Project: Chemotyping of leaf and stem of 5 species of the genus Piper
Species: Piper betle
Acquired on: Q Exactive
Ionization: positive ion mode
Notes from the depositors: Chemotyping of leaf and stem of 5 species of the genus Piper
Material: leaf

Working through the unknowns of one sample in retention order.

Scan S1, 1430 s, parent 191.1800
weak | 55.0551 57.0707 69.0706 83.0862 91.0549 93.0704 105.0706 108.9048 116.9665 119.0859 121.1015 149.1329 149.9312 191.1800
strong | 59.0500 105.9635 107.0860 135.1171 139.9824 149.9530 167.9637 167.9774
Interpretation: Tentative composition C14H23+. Possibly formed in the source. Much of the strong signal is not assigned to this ion.

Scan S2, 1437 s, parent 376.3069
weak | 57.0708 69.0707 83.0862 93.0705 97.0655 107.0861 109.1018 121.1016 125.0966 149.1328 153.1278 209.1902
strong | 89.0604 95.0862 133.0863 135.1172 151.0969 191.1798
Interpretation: Likely formula C20H38O5 ([M+NH4]+, ion C20H42NO5+). Estimated probability 0.89.
Fragment ions: 191.1798 = C14H23+; 153.1278 = C10H17O+; 151.0969 = C6H15O4+; 149.1328 = C11H17+; 135.1172 = C10H15+; 125.0966 = C8H13O+; 121.1016 = C9H13+; 109.1018 = C8H13+; 107.0861 = C8H11+; 97.0655 = C6H9O+; 95.0862 = C7H11+; 93.0705 = C7H9+; 83.0862 = C6H11+; 69.0707 = C5H9+; 57.0708 = C4H9+

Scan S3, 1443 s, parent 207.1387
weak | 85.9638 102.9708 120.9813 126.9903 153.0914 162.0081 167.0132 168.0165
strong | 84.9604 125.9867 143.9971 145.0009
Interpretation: Tentative composition C13H19O2+. This spectrum alone may not be enough to confirm it. Much of the strong signal is not assigned to this ion.

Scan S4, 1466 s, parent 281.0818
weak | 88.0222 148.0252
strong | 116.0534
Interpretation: [M+H]+ of C10H20N2OS3; a weak lead is S-(diethylcarbamothioylsulfanyl) N,N-diethylcarbamothioate, CCN(CC)C(=O)SSC(=S)N(CC)CC or something close to it. Estimated probability 0.52.
Candidates for C10H20N2OS3 [M+H]+, with the chance of each: S-(diethylcarbamothioylsulfanyl) N,N-diethylcarbamothioate, CCN(CC)C(=O)SSC(=S)N(CC)CC: 43%; other: 57%
Fragment ions: 148.0252 = C5H10NS2+; 116.0534 = C5H10NS+; 88.0222 = C3H6NS+

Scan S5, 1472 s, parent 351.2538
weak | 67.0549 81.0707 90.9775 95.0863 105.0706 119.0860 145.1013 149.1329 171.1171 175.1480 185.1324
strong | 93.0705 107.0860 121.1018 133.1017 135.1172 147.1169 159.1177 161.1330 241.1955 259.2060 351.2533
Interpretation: Probably MG 18:4, C21H34O4, as [M+H]+. Estimated probability 0.71.
Fragment ions: 351.2533 = C21H35O4+ (precursor); 259.2060 = C18H27O+; 241.1955 = C18H25+; 185.1324 = C14H17+; 175.1480 = C13H19+; 171.1171 = C13H15+; 161.1330 = C12H17+; 159.1177 = C12H15+; 149.1329 = C11H17+; 147.1169 = C11H15+; 145.1013 = C11H13+; 135.1172 = C10H15+; 133.1017 = C10H13+; 121.1018 = C9H13+; 119.0860 = C9H11+; 107.0860 = C8H11+; 105.0706 = C8H9+; 95.0863 = C7H11+; 93.0705 = C7H9+; 81.0707 = C6H9+; 67.0549 = C5H7+

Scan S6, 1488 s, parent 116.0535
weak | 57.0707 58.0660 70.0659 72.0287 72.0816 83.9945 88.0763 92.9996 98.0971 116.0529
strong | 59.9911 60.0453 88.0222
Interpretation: [M+H]+ of C5H9NS; best candidate, uncertain: Butyl isothiocyanate, CCCCN=C=S. Estimated probability 0.57.
Candidates for C5H9NS [M+H]+, with the chance of each: Butyl isothiocyanate, CCCCN=C=S: 57%; 2-isothiocyanatobutane, CCC(C)N=C=S: 7%; Isobutyl isothiocyanate, CC(C)CN=C=S: 3%; other: 33%
Fragment ions: 116.0529 = C5H10NS+ (precursor); 88.0222 = C3H6NS+; 72.0816 = C4H10N+; 70.0659 = C4H8N+; 59.9911 = CH2NS+; 58.0660 = C3H8N+; 57.0707 = C4H9+

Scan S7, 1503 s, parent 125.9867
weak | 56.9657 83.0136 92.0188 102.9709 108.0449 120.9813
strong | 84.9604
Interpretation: Probably not a sample metabolite as such: calcium adduct ion, CaC3H4NO2+. Estimated probability 0.65.

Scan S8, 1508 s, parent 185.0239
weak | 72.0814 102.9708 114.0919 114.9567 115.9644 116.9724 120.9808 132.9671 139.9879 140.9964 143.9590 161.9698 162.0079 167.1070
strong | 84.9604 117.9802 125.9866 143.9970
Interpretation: Reads as inorganic or metal-containing ion. Estimated probability 0.80.

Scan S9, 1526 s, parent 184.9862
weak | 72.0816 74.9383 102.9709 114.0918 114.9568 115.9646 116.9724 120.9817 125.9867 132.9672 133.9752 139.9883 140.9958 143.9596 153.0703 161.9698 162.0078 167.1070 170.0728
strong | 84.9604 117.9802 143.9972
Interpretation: Reads as inorganic or metal-containing ion. Estimated probability 0.80.

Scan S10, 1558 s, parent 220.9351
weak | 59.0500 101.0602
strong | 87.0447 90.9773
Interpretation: Unknown.

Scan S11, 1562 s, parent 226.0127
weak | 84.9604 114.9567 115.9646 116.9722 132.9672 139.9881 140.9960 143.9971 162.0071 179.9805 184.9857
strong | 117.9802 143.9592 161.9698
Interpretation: Reads as inorganic or metal-containing ion. Estimated probability 0.80.

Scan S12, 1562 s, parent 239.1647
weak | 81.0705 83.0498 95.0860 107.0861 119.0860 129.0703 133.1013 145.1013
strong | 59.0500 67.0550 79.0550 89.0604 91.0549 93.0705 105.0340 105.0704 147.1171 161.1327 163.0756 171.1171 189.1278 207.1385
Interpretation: Likely formula C14H22O3 ([M+H]+, ion C14H23O3+). Estimated probability 0.75.
Fragment ions: 207.1385 = C13H19O2+; 189.1278 = C13H17O+; 171.1171 = C13H15+; 161.1327 = C12H17+; 147.1171 = C11H15+; 145.1013 = C11H13+; 133.1013 = C10H13+; 129.0703 = C10H9+; 119.0860 = C9H11+; 107.0861 = C8H11+; 105.0704 = C8H9+; 105.0340 = C7H5O+; 95.0860 = C7H11+; 93.0705 = C7H9+; 91.0549 = C7H7+; 83.0498 = C5H7O+; 81.0705 = C6H9+; 79.0550 = C6H7+; 67.0550 = C5H7+; 59.0500 = C3H7O+

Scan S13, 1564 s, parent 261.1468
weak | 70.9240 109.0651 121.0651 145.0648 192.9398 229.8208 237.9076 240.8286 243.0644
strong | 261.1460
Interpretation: Likely formula C14H22O3 ([M+Na]+, ion C14H22NaO3+). Another ion of the same compound would help confirm this. Estimated probability 0.71.
Fragment ions: 261.1460 = C14H22NaO3+ (precursor); 121.0651 = C8H9O+; 109.0651 = C7H9O+

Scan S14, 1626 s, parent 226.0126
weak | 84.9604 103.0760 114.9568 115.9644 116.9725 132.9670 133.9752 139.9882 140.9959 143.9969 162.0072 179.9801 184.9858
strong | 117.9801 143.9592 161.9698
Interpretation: Reads as inorganic or metal-containing ion. Estimated probability 0.80.

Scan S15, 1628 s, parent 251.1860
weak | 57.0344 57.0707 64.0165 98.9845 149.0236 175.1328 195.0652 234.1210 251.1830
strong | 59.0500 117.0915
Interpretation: [M+H]+ of C12H26O5; a weak lead is Tetrapropylene glycol, CC(O)COC(C)COC(C)COC(C)CO or something close to it. Likely class: Organooxygen compounds. Estimated probability 0.52.
Candidates for C12H26O5 [M+H]+, with the chance of each: Tetrapropylene glycol, CC(O)COC(C)COC(C)COC(C)CO: 47%; CC(O)COCC(C)OC(C)COCC(C)O: 7%; 1-[2-[2-(2-hydroxypropoxy)propoxy]propoxy]propan-2-ol, CC(O)COCC(C)OCC(C)OCC(C)O: 6%; 3-[3-[3-(3-hydroxypropoxy)propoxy]propoxy]propan-1-ol, OCCCOCCCOCCCOCCCO: 4%; other: 36%
Fragment ions: 251.1830 = C12H27O5+ (precursor); 117.0915 = C6H13O2+; 59.0500 = C3H7O+; 57.0344 = C3H5O+

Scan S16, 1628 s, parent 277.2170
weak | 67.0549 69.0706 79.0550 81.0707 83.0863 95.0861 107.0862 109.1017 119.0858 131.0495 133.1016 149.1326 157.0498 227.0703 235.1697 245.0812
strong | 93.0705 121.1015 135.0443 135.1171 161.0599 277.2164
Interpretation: The ion is C18H29O2+. Estimated probability 1.00.
Fragment ions: 277.2164 = C18H29O2+ (precursor); 235.1697 = C15H23O2+; 149.1326 = C11H17+; 135.1171 = C10H15+; 135.0443 = C8H7O2+; 133.1016 = C10H13+; 131.0495 = C9H7O+; 121.1015 = C9H13+; 119.0858 = C9H11+; 109.1017 = C8H13+; 107.0862 = C8H11+; 95.0861 = C7H11+; 93.0705 = C7H9+; 83.0863 = C6H11+; 81.0707 = C6H9+; 79.0550 = C6H7+; 69.0706 = C5H9+; 67.0549 = C5H7+

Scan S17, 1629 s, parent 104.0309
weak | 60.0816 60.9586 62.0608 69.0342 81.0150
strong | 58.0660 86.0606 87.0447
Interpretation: Unknown.

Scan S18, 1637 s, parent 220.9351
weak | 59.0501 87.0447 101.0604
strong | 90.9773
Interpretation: No confident match or formula.

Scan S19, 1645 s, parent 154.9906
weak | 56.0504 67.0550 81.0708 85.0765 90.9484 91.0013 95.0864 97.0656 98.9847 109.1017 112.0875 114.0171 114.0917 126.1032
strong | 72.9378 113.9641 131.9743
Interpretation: Probably not a sample metabolite as such: iron adduct ion, FeC4H7N2O+. Estimated probability 0.96.

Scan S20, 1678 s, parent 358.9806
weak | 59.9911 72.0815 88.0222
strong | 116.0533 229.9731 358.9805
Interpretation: Probably not a sample metabolite as such: aluminium adduct ion, AlC15H8O7S+. Estimated probability 0.62.

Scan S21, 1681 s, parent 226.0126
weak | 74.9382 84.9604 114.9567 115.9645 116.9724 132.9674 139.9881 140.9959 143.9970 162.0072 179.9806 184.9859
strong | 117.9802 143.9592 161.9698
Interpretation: Reads as inorganic or metal-containing ion. Estimated probability 0.80.

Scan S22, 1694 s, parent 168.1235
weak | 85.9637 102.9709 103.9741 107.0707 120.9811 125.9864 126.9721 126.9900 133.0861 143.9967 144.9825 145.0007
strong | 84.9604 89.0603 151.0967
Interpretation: Likely formula C6H14O4 ([M+NH4]+, ion C6H18NO4+). Estimated probability 1.00.
Candidates for C6H14O4 [M+NH4]+, with the chance of each: Triethylene glycol, OCCOCCOCCO: 53%; other: 47%
Fragment ions: 151.0967 = C6H15O4+; 133.0861 = C6H13O3+; 107.0707 = C4H11O3+; 89.0603 = C4H9O2+
